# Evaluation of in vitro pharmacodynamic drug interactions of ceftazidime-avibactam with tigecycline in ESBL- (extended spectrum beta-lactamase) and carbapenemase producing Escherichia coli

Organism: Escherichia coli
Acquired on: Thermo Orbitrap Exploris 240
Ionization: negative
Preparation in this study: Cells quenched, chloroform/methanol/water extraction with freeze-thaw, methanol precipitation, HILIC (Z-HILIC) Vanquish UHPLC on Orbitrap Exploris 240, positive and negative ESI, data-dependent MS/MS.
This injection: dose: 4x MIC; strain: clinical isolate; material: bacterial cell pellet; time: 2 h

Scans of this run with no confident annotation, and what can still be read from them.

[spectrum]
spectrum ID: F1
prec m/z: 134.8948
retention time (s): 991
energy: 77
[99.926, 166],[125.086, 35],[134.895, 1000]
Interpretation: Likely inorganic or metal-containing ion. This scan alone may not settle the call. Estimated probability 0.78.

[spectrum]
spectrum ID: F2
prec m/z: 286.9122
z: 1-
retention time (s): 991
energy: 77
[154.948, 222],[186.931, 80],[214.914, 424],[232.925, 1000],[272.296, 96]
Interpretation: Likely inorganic or metal-containing ion. This scan alone may not settle the call. Estimated probability 0.78.

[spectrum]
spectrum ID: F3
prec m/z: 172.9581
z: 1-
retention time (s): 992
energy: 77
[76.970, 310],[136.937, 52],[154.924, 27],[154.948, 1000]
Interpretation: Tentative composition C2H5O5S2-. Another ion of the same compound would help confirm this. Estimated probability 0.70.

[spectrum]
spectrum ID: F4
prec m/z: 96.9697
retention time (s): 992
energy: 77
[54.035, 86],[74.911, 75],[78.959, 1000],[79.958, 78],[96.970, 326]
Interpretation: Tentative composition CH2ClO3-. This scan alone may not settle the call. Estimated probability 0.86.
Chance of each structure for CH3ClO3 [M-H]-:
chloromethanetriol, OC(O)(O)Cl (21%)
other (79%)

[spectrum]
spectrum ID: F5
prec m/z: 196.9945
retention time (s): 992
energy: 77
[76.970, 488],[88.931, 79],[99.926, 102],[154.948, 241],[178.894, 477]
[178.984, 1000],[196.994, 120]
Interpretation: Likely inorganic or metal-containing ion. Estimated probability 0.80.

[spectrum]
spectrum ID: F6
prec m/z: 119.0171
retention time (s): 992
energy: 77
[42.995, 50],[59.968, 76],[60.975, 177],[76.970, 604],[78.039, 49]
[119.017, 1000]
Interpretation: Tentative composition C4H7O2S-. Class: Sulfonyls. Estimated probability 0.51.

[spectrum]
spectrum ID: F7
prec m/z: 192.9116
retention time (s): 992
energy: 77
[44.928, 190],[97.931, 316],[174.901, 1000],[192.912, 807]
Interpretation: Likely inorganic or metal-containing ion. Estimated probability 0.80.

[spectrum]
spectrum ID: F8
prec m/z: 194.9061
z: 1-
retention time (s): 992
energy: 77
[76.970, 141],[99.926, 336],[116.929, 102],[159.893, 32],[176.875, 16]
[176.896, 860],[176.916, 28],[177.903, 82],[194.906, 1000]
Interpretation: Likely inorganic or metal-containing ion. Estimated probability 0.80.
